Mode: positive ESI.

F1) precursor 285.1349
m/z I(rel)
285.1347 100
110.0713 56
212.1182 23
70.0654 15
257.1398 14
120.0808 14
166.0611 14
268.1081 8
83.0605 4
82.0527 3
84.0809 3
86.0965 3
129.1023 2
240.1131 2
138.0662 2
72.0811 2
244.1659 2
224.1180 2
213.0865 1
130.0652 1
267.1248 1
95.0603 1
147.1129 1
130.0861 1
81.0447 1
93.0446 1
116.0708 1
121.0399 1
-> [M+H]+ of C15H16N4O2; a weak lead is CYCLO(-HIS-PHE), O=C1NC(Cc2cnc[nH]2)C(=O)NC1Cc1ccccc1 or something close to it. Class: Carboxylic acids and derivatives. (p = 0.65). It comes off at 74 s.
Candidates, with the chance of each: 0.65 CYCLO(-HIS-PHE), O=C1NC(Cc2cnc[nH]2)C(=O)NC1Cc1ccccc1 as [M+H]+; 0.05 Phe-his, NC(Cc1ccccc1)C(=O)NC(Cc1cnc[nH]1)C(=O)O as [M+H-H2O]+; 0.30 something else
Annotated peaks: 70.0654 C4H8N+; 83.0605 C4H7N2+; 84.0809 C5H10N+; 86.0965 C5H12N+ (C10H5N3O2 lost); 110.0713 C5H8N3+ (C10H9NO2 lost); 120.0808 C8H10N+ (C7H7N3O2 lost); 166.0611 C7H8N3O2+ (C8H9N lost); 212.1182 C13H14N3+ (C2H3NO2 lost); 257.1398 C14H17N4O+ (CO lost); 268.1081 C15H14N3O2+ (NH3 lost); 285.1347 precursor

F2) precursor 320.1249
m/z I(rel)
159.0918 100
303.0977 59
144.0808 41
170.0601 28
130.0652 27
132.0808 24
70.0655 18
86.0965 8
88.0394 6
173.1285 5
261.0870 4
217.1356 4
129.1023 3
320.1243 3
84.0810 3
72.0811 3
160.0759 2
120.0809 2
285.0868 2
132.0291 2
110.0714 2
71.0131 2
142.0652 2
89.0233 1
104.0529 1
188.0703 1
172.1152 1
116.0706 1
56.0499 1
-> Likely Tryptophyl-Aspartate, NC(Cc1c[nH]c2ccccc12)C(=O)NC(CC(=O)O)C(=O)O or a close isomer (C15H17N3O5, [M+H]+). Class: Carboxylic acids and derivatives. (p = 0.71). It comes off at 78 s.
Candidates for C15H17N3O5 [M+H]+, with the chance of each: 0.71 Tryptophyl-Aspartate, NC(Cc1c[nH]c2ccccc12)C(=O)NC(CC(=O)O)C(=O)O; 0.29 something else
Annotated peaks: 70.0655 C4H8N+; 86.0965 C5H12N+; 88.0394 C3H6NO2+; 130.0652 C9H8N+ (C6H10N2O5 lost); 132.0808 C9H10N+ (C6H8N2O5 lost); 144.0808 C10H10N+ (C5H8N2O5 lost); 159.0918 C10H11N2+ (C5H7NO5 lost); 170.0601 C11H8NO+ (C4H10N2O4 lost); 303.0977 C15H15N2O5+ (NH3 lost); 320.1243 precursor

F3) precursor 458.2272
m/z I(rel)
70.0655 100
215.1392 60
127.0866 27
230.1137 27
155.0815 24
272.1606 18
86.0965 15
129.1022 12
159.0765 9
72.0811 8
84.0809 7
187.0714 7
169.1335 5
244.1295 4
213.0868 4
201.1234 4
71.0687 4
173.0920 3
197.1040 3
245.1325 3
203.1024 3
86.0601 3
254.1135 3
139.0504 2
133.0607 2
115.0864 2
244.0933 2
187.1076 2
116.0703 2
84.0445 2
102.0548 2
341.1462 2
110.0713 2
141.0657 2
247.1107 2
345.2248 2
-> Low-mass fragments fit 159.0765 C6H11N2O3+, 155.0815 C7H11N2O2+, 129.1022 C6H13N2O+, 127.0866 C6H11N2O+, 86.0965 C5H12N+, 84.0809 C5H10N+, 72.0811 C4H10N+, 70.0655 C4H8N+. Commonly read as 70.0655 (proline immonium), though other structures fit. No confident formula. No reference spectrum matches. It comes off at 79 s.

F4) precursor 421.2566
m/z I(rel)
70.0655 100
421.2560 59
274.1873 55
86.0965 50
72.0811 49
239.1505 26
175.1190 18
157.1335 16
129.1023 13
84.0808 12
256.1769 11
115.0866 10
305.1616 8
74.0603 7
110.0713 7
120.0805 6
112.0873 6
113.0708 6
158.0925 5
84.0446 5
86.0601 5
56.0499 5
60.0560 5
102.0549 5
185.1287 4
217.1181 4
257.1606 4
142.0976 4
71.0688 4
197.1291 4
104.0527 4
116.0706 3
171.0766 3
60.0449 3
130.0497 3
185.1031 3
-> Likely formula C20H32N6O4 ([M+H]+, ion C20H33N6O4+). (p = 0.84). It comes off at 85 s.
Candidates for C20H32N6O4 [M+H]+, with the chance of each: 0.48 Val-Arg-Phe, CC(C)C(N)C(=O)NC(CCCN=C(N)N)C(=O)NC(Cc1ccccc1)C(=O)O; 0.52 something else
Annotated peaks: 56.0499 C3H6N+; 70.0655 C4H8N+; 72.0811 C4H10N+; 74.0603 C3H8NO+; 84.0446 C4H6NO+; 84.0808 C5H10N+; 86.0601 C4H8NO+; 86.0965 C5H12N+; 102.0549 C4H8NO2+; 110.0713 C5H8N3+; 112.0873 C5H10N3+; 113.0708 C5H9N2O+; 115.0866 C5H11N2O+; 120.0805 C8H10N+; 129.1023 C6H13N2O+; 142.0976 C6H12N3O+; 157.1335 C8H17N2O+; 158.0925 C6H12N3O2+; 175.1190 C6H15N4O2+; 185.1287 C9H17N2O2+; 217.1181 C9H17N2O4+; 239.1505 C11H19N4O2+ (C9H14N2O2 lost); 256.1769 C11H22N5O2+ (C9H11NO2 lost); 257.1606 C11H21N4O3+ (C9H12N2O lost); 274.1873 C11H24N5O3+ (C9H9NO lost); 305.1616 C15H21N4O3+ (C5H12N2O lost); 421.2560 precursor

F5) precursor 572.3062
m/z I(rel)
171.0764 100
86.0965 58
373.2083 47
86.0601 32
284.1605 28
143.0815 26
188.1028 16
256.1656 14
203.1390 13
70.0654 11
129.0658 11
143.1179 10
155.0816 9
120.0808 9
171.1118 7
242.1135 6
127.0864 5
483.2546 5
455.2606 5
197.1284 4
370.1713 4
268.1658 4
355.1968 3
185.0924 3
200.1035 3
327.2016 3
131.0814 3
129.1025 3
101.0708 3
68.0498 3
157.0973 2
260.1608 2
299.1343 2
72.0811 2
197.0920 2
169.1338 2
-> Ion formula probably C24H42N7O9+. This ion alone may not settle the call. (p = 0.77). It comes off at 87 s.
Annotated peaks: 70.0654 C4H8N+; 86.0601 C4H8NO+; 86.0965 C5H12N+; 120.0808 C8H10N+; 127.0864 C6H11N2O+; 129.0658 C5H9N2O2+; 143.0815 C6H11N2O2+; 143.1179 C7H15N2O+; 155.0816 C7H11N2O2+; 171.0764 C7H11N2O3+; 188.1028 C7H14N3O3+; 197.1284 C10H17N2O2+; 203.1390 C9H19N2O3+; 242.1135 C10H16N3O4+; 256.1656 C12H22N3O3+; 284.1605 C13H22N3O4+; 370.1713 C15H24N5O6+; 373.2083 C16H29N4O6+ (C8H13N3O3 lost); 455.2606 C20H35N6O6+ (C4H7NO3 lost); 483.2546 C21H35N6O7+ (C3H7NO2 lost)

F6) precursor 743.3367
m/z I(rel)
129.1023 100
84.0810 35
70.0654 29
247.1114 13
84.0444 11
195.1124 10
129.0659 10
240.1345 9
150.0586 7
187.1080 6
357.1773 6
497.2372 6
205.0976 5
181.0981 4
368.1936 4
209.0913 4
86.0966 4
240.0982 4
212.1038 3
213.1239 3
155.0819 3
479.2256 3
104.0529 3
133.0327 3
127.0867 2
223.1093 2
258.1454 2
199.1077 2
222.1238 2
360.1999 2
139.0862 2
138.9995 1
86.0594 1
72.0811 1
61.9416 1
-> Likely formula C31H50N8O11S ([M+H]+, ion C31H51N8O11S+). Class: Polypeptides. (p = 0.86). It comes off at 90 s.
Candidates for C31H50N8O11S [M+H]+, with the chance of each: 0.17 CSCCC(NC(=O)C1CCCN1C(=O)C(CCC(=O)O)NC(=O)C(CCCCN)NC(=O)C(CCC(N)=O)NC(=O)C1CCC(=O)N1)C(=O)O (in silico); 0.83 something else
Annotated peaks: 70.0654 C4H8N+; 84.0444 C4H6NO+; 84.0810 C5H10N+; 129.0659 C5H9N2O2+; 129.1023 C6H13N2O+; 150.0586 C5H12NO2S+; 187.1080 C8H15N2O3+; 195.1124 C10H15N2O2+; 240.1345 C11H18N3O3+

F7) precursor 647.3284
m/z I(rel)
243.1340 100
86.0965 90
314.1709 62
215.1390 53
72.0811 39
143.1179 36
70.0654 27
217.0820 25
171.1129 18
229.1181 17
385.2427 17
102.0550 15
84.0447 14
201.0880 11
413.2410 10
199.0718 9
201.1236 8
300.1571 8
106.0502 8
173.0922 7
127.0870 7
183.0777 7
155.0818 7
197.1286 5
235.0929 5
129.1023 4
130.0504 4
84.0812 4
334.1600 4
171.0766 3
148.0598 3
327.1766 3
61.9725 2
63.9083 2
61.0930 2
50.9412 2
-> Likely formula C27H46N6O12 ([M+H]+, ion C27H47N6O12+). This scan alone may not settle the call. (p = 0.79). It comes off at 96 s.
Annotated peaks: 70.0654 C4H8N+; 72.0811 C4H10N+; 84.0447 C4H6NO+; 86.0965 C5H12N+; 102.0550 C4H8NO2+; 106.0502 C3H8NO3+; 127.0870 C6H11N2O+; 129.1023 C6H13N2O+; 143.1179 C7H15N2O+; 155.0818 C7H11N2O2+; 171.1129 C8H15N2O2+; 173.0922 C7H13N2O3+; 197.1286 C10H17N2O2+; 201.1236 C9H17N2O3+; 215.1390 C10H19N2O3+; 217.0820 C8H13N2O5+; 229.1181 C10H17N2O4+; 243.1340 C11H19N2O4+; 314.1709 C14H24N3O5+; 385.2427 C17H37O9+

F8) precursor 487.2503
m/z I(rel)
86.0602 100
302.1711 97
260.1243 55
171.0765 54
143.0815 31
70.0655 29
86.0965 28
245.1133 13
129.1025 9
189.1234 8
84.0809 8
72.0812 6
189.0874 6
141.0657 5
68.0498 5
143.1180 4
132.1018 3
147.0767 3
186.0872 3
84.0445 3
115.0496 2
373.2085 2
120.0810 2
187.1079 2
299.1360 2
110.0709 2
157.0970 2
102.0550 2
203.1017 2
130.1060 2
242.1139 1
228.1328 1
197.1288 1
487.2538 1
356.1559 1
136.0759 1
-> Low-mass fragments fit 171.0765 C7H11N2O3+, 143.0815 C6H11N2O2+, 141.0657 C6H9N2O2+, 129.1025 C6H13N2O+, 86.0965 C5H12N+, 86.0602 C4H8NO+, 84.0809 C5H10N+, 72.0812 C4H10N+, 70.0655 C4H8N+. Commonly read as 86.0965 (leucine or isoleucine immonium), 70.0655 (proline immonium), though other structures fit. No confident formula. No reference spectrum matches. It comes off at 98 s.

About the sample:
MS platform: Q Exactive
Preparation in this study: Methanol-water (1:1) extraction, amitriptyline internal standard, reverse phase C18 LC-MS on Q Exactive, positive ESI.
Sample metadata: medium: diluted BHI; method: C18 reverse phase, positive ESI, Q Exactive; treatment: none (BHI only); run type: medium control; time: 12 h; setting: anaerobic; extract: methanol-water (1:1)
Study: Bacteroides thetaiotaomicron
Tags: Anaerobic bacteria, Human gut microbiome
